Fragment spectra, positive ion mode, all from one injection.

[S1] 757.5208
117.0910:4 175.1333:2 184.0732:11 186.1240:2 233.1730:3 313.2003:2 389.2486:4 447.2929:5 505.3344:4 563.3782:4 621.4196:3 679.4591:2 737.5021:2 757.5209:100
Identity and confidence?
Best ion formula, uncertain: C42H75N2NaO6P+. This ion alone may not settle the call. (p = 0.77). Elutes at 9.4 min.
Peaks: 117.0910 C6H13O2+; 175.1333 C9H19O3+; 563.3782 C32H54NO5P+•; 621.4196 C35H60NO6P+•; 757.5209 precursor

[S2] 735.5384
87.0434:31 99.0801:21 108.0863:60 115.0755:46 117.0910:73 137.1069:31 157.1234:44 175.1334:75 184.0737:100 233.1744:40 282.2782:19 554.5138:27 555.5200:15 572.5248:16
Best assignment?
Low-mass fragments fit 157.1234 C9H17O2+, 87.0434 C4H7O2+. Elutes at 9.5 min.

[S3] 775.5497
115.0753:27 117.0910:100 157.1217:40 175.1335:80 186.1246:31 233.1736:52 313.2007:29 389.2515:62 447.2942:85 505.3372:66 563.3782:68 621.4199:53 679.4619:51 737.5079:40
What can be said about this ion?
No confident match or formula. Elutes at 9.6 min.

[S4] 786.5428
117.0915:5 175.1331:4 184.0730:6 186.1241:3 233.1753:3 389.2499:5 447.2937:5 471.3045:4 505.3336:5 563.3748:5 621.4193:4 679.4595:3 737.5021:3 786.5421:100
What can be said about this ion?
Best ion formula, uncertain: C44H78NNaO7P+. This ion alone may not settle the call. (p = 0.78). Elutes at 9.6 min.
Peaks: 117.0915 C6H13O2+; 175.1331 C9H19O3+; 233.1753 C12H25O4+; 471.3045 C29H44O3P+; 621.4193 C35H60NO6P+•; 786.5421 precursor

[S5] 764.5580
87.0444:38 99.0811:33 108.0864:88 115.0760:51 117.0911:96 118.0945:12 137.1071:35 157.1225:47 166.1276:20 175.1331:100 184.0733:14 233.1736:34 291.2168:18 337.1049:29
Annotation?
Probably PC O-36:6, C44H78NO7P, as [M+H]+. This scan alone may not settle the call. (p = 0.73). Elutes at 9.6 min.
Peaks: 87.0444 C4H7O2+; 99.0811 C6H11O+; 115.0760 C6H11O2+; 117.0911 C6H13O2+; 157.1225 C9H17O2+; 175.1331 C9H19O3+; 184.0733 C5H15NO4P+; 233.1736 C12H25O4+

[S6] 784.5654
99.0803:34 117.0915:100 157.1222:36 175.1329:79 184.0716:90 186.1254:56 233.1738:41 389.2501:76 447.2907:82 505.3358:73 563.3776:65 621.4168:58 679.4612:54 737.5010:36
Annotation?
[M]+ of C44H83NO6PS; a weak lead is arachidonoyl monothiophosphatidylcholine, CCCCCC=CCC=CCC=CCC=CCCCC(=O)SC(COCCCCCCCCCCCCCCCC)COP(=O)(O)OCC[N+](C)(C)C or something close to it. This scan alone may not settle the call. (p = 0.53). Elutes at 9.6 min.
Ranked candidates for C44H83NO6PS [M]+: arachidonoyl monothiophosphatidylcholine, CCCCCC=CCC=CCC=CCC=CCCCC(=O)SC(COCCCCCCCCCCCCCCCC)COP(=O)(O)OCC[N+](C)(C)C 0.53; something else 0.47
Peaks: 99.0803 C6H11O+; 117.0915 C6H13O2+; 157.1222 C9H17O2+; 175.1329 C9H19O3+

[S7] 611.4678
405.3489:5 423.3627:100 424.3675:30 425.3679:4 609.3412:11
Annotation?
Ion C39H63O5+, likely [M+H]+ of C39H62O5; structure open. Class: Prenol lipids. (p = 0.88). Elutes at 9.7 min.
Peaks: 423.3627 C30H47O+

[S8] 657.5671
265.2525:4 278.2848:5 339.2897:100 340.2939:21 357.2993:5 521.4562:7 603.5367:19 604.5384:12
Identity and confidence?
Best ion formula, uncertain: C39H77O7+. Elutes at 9.7 min.
Peaks: 265.2525 C18H33O+; 339.2897 C21H39O3+; 357.2993 C21H41O4+; 603.5367 C39H71O4+ (loss of 3 H2O)

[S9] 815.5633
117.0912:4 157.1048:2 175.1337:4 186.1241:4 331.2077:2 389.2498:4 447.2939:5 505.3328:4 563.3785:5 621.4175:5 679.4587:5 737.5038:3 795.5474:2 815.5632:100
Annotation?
Best ion formula, uncertain: C46H81NaO8P+. This ion alone may not settle the call. Elutes at 9.9 min.

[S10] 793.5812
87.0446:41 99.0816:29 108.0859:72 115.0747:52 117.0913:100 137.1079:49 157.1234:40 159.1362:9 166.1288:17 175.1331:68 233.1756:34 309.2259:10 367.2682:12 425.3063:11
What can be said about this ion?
Low-mass fragments fit 157.1234 C9H17O2+, 137.1079 C8H13N2+, 99.0816 C6H11O+, 87.0446 C4H7O2+. Elutes at 9.9 min.

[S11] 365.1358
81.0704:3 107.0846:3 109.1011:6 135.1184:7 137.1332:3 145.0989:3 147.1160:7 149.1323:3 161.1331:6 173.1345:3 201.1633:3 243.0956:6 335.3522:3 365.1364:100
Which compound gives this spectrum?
Best ion formula, uncertain: C20H22NaO5+. This scan alone may not settle the call. (p = 0.70). Elutes at 9.9 min.
Peaks: 81.0704 C6H9+; 107.0846 C8H11+; 109.1011 C8H13+; 137.1332 C10H17+; 147.1160 C11H15+; 149.1323 C11H17+; 161.1331 C12H17+; 365.1364 precursor

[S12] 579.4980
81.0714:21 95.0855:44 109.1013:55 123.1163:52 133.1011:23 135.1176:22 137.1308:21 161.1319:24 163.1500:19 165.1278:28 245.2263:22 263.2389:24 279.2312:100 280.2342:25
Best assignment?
Ion C36H67O5+, likely [M+H]+ of C36H66O5; structure open. Class: Fatty Acyls. (p = 0.89). Elutes at 9.9 min.
Ranked candidates for C36H66O5 [M+H]+: CCCCCCC(O)CC=CCCCCCCCC(=O)OC(CC=CCCCCCCCC(=O)O)CCCCCC 0.14; CCCCCCC(CCCCCCCCCCC(=O)O)OC(=O)CCCCCCCC=CCC1OC1CCCCC (in silico) 0.07; CCCCCC=CCC(CCCCCCCCC(=O)O)OC(CC=CCCCCC)CCCCCCCCC(=O)O 0.05; CCCCCC=CCCC(CCCCCCCC(=O)O)OC(CCC=CCCCCC)CCCCCCCC(=O)O 0.03; something else 0.71
Peaks: 95.0855 C7H11+; 109.1013 C8H13+; 123.1163 C9H15+; 133.1011 C10H13+; 135.1176 C10H15+; 161.1319 C12H17+; 165.1278 C11H17O+; 245.2263 C18H29+; 263.2389 C18H31O+; 279.2312 C18H31O2+

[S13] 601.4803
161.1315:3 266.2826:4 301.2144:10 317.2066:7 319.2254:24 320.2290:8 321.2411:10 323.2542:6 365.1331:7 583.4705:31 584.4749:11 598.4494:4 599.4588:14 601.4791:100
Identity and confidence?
Ion C36H66NaO5+, likely [M+Na]+ of C36H66O5; structure open. This scan alone may not settle the call. (p = 0.81). Elutes at 10.0 min.
Ranked candidates for C36H66O5 [M+Na]+: CCCCCCC(O)CC=CCCCCCCCC(=O)OC(=O)CCCCCCCC=CCC(O)CCCCCC 0.18; CCCCCCC(O)CC=CCCCCCCCC(=O)OC(CC=CCCCCCCCC(=O)O)CCCCCC 0.08; CCCCCCC(CC=CCCCCCCCC(=O)O)OC(CC=CCCCCCCCC(=O)O)CCCCCC 0.05; CCCCCC=CCC(CCCCCCCCC(=O)O)OC(CC=CCCCCC)CCCCCCCCC(=O)O 0.04; 10-[(Z)-10-hydroxyoctadec-12-enoyl]oxyoctadec-12-enoic acid, CCCCCC=CCC(O)CCCCCCCCC(=O)OC(CC=CCCCCC)CCCCCCCCC(=O)O 0.04; something else 0.61
Peaks: 323.2542 C18H36NaO3+; 583.4705 C36H64NaO4+ (loss of H2O); 601.4791 precursor

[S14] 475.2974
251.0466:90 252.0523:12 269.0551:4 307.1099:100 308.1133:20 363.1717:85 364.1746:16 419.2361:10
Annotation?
Ion C28H44O4P+, likely [M+H]+ of C28H43O4P; structure open. Class: Organic phosphoric acids and derivatives. (p = 0.90). Elutes at 10.0 min.
Ranked candidates for C28H43O4P [M+H]+: bis(2,4-ditert-butylphenyl) hydrogen phosphate, CC(C)(C)c1ccc(OP(=O)(O)Oc2ccc(C(C)(C)C)cc2C(C)(C)C)c(C(C)(C)C)c1 0.30; bis(2,6-ditert-butylphenyl) hydrogen phosphate, CC(C)(C)c1cccc(C(C)(C)C)c1OP(=O)(O)Oc1c(C(C)(C)C)cccc1C(C)(C)C 0.07; CC(C)(C)CC(C)(C)c1ccc(OP(=O)(O)Oc2ccc(C(C)(C)CC(C)(C)C)cc2)cc1 0.04; bis(3,5-ditert-butylphenyl) hydrogen phosphate, CC(C)(C)c1cc(OP(=O)(O)Oc2cc(C(C)(C)C)cc(C(C)(C)C)c2)cc(C(C)(C)C)c1 0.03; something else 0.56
Peaks: 251.0466 C12H12O4P+; 307.1099 C16H20O4P+; 363.1717 C20H28O4P+; 419.2361 C24H36O4P+ (loss of C4H8)

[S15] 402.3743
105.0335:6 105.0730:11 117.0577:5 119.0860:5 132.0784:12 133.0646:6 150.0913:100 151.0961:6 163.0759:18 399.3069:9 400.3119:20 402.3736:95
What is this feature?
Ion C27H48NO+, likely [M+H]+ of C27H47NO; structure open. This scan alone may not settle the call. (p = 0.72). Elutes at 10.0 min.
Ranked candidates for C27H47NO [M+H]+: N-octadecyl-3-phenylpropanamide, CCCCCCCCCCCCCCCCCCNC(=O)CCc1ccccc1 0.13; CCCCCCCCCCCCCCCCCCNC(=O)c1ccc(CC)cc1 (in silico) 0.08; something else 0.79
Peaks: 105.0335 C7H5O+; 119.0860 C9H11+; 133.0646 C9H9O+; 150.0913 C9H12NO+; 402.3736 precursor

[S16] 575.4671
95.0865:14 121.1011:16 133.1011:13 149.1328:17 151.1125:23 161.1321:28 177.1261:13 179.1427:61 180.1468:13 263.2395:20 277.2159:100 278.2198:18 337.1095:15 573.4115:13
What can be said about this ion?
Best ion formula, uncertain: C36H63O5+. (p = 0.62). Elutes at 10.0 min.
Peaks: 95.0865 C7H11+; 121.1011 C9H13+; 133.1011 C10H13+; 149.1328 C11H17+; 151.1125 C10H15O+; 161.1321 C12H17+; 179.1427 C12H19O+; 277.2159 C18H29O2+

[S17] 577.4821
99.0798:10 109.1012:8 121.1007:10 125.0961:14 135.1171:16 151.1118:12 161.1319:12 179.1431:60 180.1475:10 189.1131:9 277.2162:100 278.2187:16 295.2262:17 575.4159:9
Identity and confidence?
Best ion formula, uncertain: C36H65O5+. (p = 0.59). Elutes at 10.1 min.
Peaks: 99.0798 C6H11O+; 109.1012 C8H13+; 121.1007 C9H13+; 125.0961 C8H13O+; 135.1171 C10H15+; 151.1118 C10H15O+; 161.1319 C12H17+; 179.1431 C12H19O+; 189.1131 C9H17O4+; 277.2162 C18H29O2+; 295.2262 C18H31O3+

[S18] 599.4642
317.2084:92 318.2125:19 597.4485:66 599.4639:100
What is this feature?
Ion C36H64NaO5+, likely [M+Na]+ of C36H64O5; structure open. (p = 0.84). Elutes at 10.1 min.
Peaks: 317.2084 C18H30NaO3+; 599.4639 precursor

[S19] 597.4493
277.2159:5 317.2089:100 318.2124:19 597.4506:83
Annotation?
Best ion formula, uncertain: C36H62NaO5+. (p = 0.51). Elutes at 10.1 min.
Ranked candidates for C36H62O5 [M+Na]+: CCCCCC=CCC=CCCCCCCCC(=O)OOOC(=O)CCCCCCCC=CCC=CCCCCC 0.18; CCC=CCC=CCC(O)CCCCCCCCC(=O)OC(CC=CCC=CCC)CCCCCCCCC(=O)O 0.05; something else 0.77
Peaks: 317.2089 C18H30NaO3+; 597.4506 precursor

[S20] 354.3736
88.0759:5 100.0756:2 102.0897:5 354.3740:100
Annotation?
Ion C23H48NO+, likely [M+H]+ of C23H47NO; structure open. (p = 0.79). Elutes at 10.1 min.
Ranked candidates: 4-methyl-4-octadecylmorpholin-4-ium, CCCCCCCCCCCCCCCCCC[N+]1(C)CCOCC1 as [M]+ 0.17; 4-nonadecylmorpholine, CCCCCCCCCCCCCCCCCCCN1CCOCC1 as [M+H]+ 0.16; something else 0.67
Peaks: 88.0759 C4H10NO+; 100.0756 C5H10NO+; 354.3740 precursor

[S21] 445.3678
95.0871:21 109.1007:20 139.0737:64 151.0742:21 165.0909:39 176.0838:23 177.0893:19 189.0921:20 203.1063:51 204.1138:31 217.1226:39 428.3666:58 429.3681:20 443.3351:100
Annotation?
Ion C29H49O3+, likely [M+H]+ of C29H48O3; structure open. Class: Prenol lipids. This scan alone may not settle the call. (p = 0.73). Elutes at 10.2 min.
Ranked candidates for C29H48O3 [M+H]+: Cc1c(C)c2c(c(C)c1O)CCC(C)(CCCC(C)CCCC(C)CCCC(C)C=O)O2 (in silico) 0.06; Cc1c(C)c2c(c(C)c1O)CC(=O)C(C)(CCCC(C)CCCC(C)CCCC(C)C)O2 0.03; Cc1c(C)c2c(c(C)c1O)CCC(C)(CCCC(C)CCCC(C)CCCC1(C)CO1)O2 (in silico) 0.03; something else 0.88
Peaks: 109.1007 C8H13+; 165.0909 C10H13O2+; 176.0838 C11H12O2+•; 189.0921 C12H13O2+; 203.1063 C13H15O2+; 204.1138 C13H16O2+•; 217.1226 C14H17O2+; 428.3666 C29H48O2+•

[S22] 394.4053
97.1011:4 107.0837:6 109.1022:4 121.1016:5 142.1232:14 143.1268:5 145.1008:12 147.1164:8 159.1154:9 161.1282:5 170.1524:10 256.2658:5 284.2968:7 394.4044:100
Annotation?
Ion C26H52NO+, likely [M+H]+ of C26H51NO; structure open. This scan alone may not settle the call. (p = 0.83). Elutes at 10.2 min.
Ranked candidates for C26H51NO [M+H]+: N-butyldocos-13-enamide, CCCCCCCCC=CCCCCCCCCCCCC(=O)NCCCC 0.35; something else 0.65
Peaks: 97.1011 C7H13+; 109.1022 C8H13+; 121.1016 C9H13+; 142.1232 C8H16NO+; 147.1164 C11H15+; 256.2658 C16H34NO+; 284.2968 C18H38NO+; 394.4044 precursor

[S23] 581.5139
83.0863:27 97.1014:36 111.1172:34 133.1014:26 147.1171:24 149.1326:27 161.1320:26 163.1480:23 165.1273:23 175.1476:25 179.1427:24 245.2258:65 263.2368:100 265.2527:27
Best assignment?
Best ion formula, uncertain: C36H69O5+. (p = 0.72). Elutes at 10.2 min.
Peaks: 83.0863 C6H11+; 97.1014 C7H13+; 111.1172 C8H15+; 133.1014 C10H13+; 147.1171 C11H15+; 149.1326 C11H17+; 161.1320 C12H17+; 163.1480 C12H19+; 165.1273 C11H17O+; 175.1476 C13H19+; 179.1427 C12H19O+; 245.2258 C18H29+; 263.2368 C18H31O+; 265.2527 C18H33O+

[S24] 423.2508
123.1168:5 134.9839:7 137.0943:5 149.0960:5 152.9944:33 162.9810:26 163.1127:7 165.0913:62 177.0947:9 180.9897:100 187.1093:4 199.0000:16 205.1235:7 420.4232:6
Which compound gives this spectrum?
Ion C20H40O7P+, likely [M+H]+ of C20H39O7P; structure open. (p = 0.79). Elutes at 10.2 min.
Ranked candidates for C20H39O7P [M+H]+: dibutyl 2-dibutoxyphosphorylbutanedioate, CCCCOC(=O)CC(C(=O)OCCCC)P(=O)(OCCCC)OCCCC 0.39; (1,4-dioctoxy-1,4-dioxobutan-2-yl)phosphonic acid, CCCCCCCCOC(=O)CC(C(=O)OCCCCCCCC)P(=O)(O)O 0.04; something else 0.57
Peaks: 123.1168 C9H15+; 134.9839 C3H4O4P+; 149.0960 C10H13O+; 152.9944 C3H6O5P+; 163.1127 C11H15O+; 165.0913 C10H13O2+; 180.9897 C4H6O6P+; 199.0000 C4H8O7P+; 205.1235 C13H17O2+

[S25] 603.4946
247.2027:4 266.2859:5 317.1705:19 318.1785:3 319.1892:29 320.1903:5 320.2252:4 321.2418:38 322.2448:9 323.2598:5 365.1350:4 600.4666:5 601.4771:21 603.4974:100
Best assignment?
Ranked ion formulas (unconfirmed): C33H67N2O7+ (score 0.12, explains 89%). Elutes at 10.3 min.

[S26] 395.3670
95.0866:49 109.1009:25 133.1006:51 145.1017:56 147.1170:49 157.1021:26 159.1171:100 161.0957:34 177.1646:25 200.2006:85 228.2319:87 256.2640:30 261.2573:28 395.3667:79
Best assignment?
Best ion formula, uncertain: C29H47+. (p = 0.80). Elutes at 10.3 min.
Ranked candidates: Ikshusterol, CCC(CCC(C)C1CCC2C3C(O)C=C4CC(O)CCC4(C)C3CCC12C)C(C)C as [M+H-2H2O]+ 0.21; CCC(C=CC(C)C1CCC2C3CC=C4C=CCCC4(C)C3CCC12C)C(C)C as [M+H]+ 0.12; CC=C(CCC(C)C1CCC2C3CC=C4C=CCCC4(C)C3CCC12C)C(C)C as [M+H]+ 0.10; C#CC1CCC2(C)C(=CCC3C2CCC2(C)C(C(C)CCCC(C)C)CCC32)C1 as [M+H]+ 0.03; something else 0.54
Peaks: 95.0866 C7H11+; 109.1009 C8H13+; 133.1006 C10H13+; 145.1017 C11H13+; 147.1170 C11H15+; 157.1021 C12H13+; 159.1171 C12H15+; 177.1646 C13H21+; 261.2573 C19H33+; 395.3667 precursor

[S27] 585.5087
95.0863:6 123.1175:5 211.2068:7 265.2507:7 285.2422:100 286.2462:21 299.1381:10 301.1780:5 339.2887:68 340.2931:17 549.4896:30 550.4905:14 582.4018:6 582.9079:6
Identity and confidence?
Best ion formula, uncertain: C35H69O6+. Elutes at 10.3 min.
Peaks: 95.0863 C7H11+; 123.1175 C9H15+; 211.2068 C14H27O+; 285.2422 C17H33O3+; 339.2887 C21H39O3+; 549.4896 C35H65O4+ (loss of 2 H2O)

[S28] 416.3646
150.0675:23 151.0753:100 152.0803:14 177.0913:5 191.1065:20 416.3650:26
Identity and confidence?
Ranked ion formulas (unconfirmed): C26H46N3O+ (score 0.49, explains 78%). Elutes at 10.4 min.

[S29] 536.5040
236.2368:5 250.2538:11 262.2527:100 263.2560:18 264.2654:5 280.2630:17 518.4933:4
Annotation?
A weak lead: Cer 34:2;O2, C34H65NO3, [M+H]+. (p = 0.54). Elutes at 10.4 min.
Peaks: 236.2368 C16H30N+; 250.2538 C17H32N+; 262.2527 C18H32N+; 280.2630 C18H34NO+; 518.4933 C34H64NO2+ (loss of H2O)

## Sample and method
Source: Homo sapiens
MS platform: maXis
Preparation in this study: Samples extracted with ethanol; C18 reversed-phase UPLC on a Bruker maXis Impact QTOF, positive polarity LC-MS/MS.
Clinical group: healthy late preterm infant
Method: C18 RP-UPLC maXis Impact positive mode
Material: feces
